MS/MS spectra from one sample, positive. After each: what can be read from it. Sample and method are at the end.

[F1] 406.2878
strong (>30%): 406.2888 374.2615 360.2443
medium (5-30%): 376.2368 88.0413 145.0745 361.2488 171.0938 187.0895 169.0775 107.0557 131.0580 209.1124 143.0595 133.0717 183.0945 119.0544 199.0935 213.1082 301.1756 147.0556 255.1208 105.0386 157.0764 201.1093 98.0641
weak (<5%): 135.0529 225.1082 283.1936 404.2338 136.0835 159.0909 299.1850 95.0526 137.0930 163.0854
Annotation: Losses from the precursor: CH4O to 374.2615, C2H6O to 360.2443. Small ions: 157.0764 C10H9N2+. Retention 0.4 min.

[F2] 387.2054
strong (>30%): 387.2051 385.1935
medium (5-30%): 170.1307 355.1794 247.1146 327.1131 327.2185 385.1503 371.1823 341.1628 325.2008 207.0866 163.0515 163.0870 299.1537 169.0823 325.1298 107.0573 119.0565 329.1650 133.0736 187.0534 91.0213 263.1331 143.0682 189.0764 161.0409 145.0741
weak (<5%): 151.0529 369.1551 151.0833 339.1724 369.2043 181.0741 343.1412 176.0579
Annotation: Losses from the precursor: CH4O to 355.1794, C2H6O to 341.1628. Retention 2.9 min.

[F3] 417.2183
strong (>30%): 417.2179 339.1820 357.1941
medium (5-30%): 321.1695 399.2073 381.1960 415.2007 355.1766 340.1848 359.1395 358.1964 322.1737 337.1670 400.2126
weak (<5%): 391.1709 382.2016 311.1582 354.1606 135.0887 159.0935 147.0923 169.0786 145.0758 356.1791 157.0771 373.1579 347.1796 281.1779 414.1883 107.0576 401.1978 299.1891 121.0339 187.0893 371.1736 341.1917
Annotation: Losses from the precursor: H2O to 399.2073, 2 H2O to 381.1960. Small ions: 145.0758 C9H9N2+. Retention 3.1 min.

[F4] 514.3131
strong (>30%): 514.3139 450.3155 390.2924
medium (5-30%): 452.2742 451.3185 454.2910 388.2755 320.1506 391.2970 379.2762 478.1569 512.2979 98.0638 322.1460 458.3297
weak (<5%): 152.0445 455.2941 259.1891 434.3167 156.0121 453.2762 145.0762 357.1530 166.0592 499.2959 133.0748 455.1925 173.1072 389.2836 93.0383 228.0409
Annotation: Losses from the precursor: C2H4O2 to 454.2910. Small ions: 173.1072 C11H13N2+, 145.0762 C9H9N2+. Retention 4.3 min.

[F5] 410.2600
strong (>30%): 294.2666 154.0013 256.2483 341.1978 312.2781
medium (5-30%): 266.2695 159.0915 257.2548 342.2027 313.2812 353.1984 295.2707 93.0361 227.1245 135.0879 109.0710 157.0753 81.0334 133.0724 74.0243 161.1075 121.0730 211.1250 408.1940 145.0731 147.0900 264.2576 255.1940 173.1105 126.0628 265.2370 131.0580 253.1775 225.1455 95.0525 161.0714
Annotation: Small ions: 161.1075 C10H13N2+, 159.0915 C10H11N2+, 81.0334 C5H5O+. Commonly read as 159.0915 (tryptophan immonium), though other structures fit. Retention 5.0 min.

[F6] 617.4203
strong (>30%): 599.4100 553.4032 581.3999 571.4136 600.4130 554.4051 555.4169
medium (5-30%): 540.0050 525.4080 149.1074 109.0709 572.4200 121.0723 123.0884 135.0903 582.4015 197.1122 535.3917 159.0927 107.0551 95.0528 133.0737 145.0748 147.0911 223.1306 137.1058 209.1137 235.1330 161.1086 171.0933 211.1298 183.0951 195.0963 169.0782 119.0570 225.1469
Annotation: Losses from the precursor: H2O to 599.4100, CH2O2 to 571.4136, CH2O2 + H2O to 553.4032. Small ions: 149.1074 C9H13N2+, 147.0911 C9H11N2+. Retention 5.8 min.

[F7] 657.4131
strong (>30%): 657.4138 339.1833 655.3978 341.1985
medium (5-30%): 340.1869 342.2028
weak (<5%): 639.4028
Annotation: Ranked ion formulas (unconfirmed): C37H57N2O8+ (90% of fragment height). Retention 5.8 min.

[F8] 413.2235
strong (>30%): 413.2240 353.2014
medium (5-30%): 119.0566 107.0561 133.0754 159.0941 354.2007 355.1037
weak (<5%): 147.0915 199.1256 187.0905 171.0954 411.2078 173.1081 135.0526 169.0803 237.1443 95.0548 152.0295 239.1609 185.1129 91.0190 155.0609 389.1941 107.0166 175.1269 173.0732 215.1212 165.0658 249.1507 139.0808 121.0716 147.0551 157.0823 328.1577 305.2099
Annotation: Losses from the precursor: C2H4O2 to 353.2014. Small ions: 155.0609 C10H7N2+, 147.0915 C9H11N2+. Retention 6.1 min.

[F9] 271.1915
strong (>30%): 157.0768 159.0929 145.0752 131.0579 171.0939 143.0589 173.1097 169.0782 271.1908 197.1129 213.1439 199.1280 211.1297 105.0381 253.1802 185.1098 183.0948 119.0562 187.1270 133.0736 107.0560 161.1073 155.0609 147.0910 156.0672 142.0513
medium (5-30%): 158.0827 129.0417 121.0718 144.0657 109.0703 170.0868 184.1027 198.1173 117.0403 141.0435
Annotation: Losses from the precursor: H2O to 253.1802. Small ions: 161.1073 C10H13N2+, 155.0609 C10H7N2+. Retention 6.2 min.

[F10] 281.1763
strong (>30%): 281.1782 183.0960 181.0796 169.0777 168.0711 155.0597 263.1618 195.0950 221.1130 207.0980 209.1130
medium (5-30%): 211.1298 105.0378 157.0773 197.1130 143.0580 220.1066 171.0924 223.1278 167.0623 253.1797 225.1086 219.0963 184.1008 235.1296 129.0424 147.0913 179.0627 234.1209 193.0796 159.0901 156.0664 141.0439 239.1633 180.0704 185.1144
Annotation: Losses from the precursor: CO to 253.1797. Small ions: 147.0913 C9H11N2+. Retention 6.2 min.

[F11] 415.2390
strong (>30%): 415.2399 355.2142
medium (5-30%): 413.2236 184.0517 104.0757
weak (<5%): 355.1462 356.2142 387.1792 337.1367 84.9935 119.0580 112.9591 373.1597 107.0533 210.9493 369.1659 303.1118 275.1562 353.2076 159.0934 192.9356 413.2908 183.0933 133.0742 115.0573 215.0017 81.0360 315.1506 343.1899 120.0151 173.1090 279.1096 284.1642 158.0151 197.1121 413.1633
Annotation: Ion formula probably C27H31N2O2+. Retention 6.3 min.

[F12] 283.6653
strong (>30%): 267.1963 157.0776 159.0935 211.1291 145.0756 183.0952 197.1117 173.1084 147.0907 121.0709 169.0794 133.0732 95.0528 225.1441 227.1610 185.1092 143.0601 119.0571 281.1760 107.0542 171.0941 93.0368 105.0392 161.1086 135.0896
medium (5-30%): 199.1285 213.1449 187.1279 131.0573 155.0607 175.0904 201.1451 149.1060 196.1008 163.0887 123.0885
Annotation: Unknown. Retention 6.4 min.

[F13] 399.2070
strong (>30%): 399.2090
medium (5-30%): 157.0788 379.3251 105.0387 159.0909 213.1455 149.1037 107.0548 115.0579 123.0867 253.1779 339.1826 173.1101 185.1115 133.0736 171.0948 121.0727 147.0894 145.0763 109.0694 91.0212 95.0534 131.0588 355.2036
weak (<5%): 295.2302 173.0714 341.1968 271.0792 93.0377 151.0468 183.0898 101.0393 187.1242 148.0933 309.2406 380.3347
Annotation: Small ions: 145.0763 C9H9N2+. Retention 6.5 min.

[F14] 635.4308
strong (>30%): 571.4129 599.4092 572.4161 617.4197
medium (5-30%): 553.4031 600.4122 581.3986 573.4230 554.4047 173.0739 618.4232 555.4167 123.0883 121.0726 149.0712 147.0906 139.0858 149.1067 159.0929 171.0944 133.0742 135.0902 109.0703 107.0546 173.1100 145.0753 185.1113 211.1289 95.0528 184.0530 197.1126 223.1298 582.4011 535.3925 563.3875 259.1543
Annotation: Losses from the precursor: H2O to 617.4197, 2 H2O to 599.4092, 3 H2O to 581.3986, CH2O2 + H2O to 571.4129. Small ions: 149.1067 C9H13N2+. Retention 7.0 min.

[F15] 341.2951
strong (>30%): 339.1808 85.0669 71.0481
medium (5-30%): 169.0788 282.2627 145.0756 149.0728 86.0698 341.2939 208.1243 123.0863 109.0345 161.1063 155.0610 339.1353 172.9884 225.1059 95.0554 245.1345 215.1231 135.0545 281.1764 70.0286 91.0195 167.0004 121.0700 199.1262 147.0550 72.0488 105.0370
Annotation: Small ions: 145.0756 C9H9N2+, 70.0286 C3H4NO+. Retention 7.3 min.

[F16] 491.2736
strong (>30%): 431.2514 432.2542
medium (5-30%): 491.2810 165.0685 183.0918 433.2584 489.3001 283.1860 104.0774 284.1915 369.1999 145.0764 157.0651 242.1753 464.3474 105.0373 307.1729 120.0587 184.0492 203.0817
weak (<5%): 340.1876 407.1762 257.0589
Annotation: Losses from the precursor: C2H4O2 to 431.2514. Small ions: 145.0764 C9H9N2+. Retention 7.4 min.

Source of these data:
Sample origin: Sarcophyton glaucum
Acquired on: maXis
Latitude and longitude as deposited: 7.54 N, 134.47 E
Genotype: clade F
Extract: dichloromethane-methanol (1:1)
Material: soft coral tissue, dried
Method: C18 reverse phase, ESI positive, maXis
Title: Sarcophyton coral samples from Palau
Keywords: coral
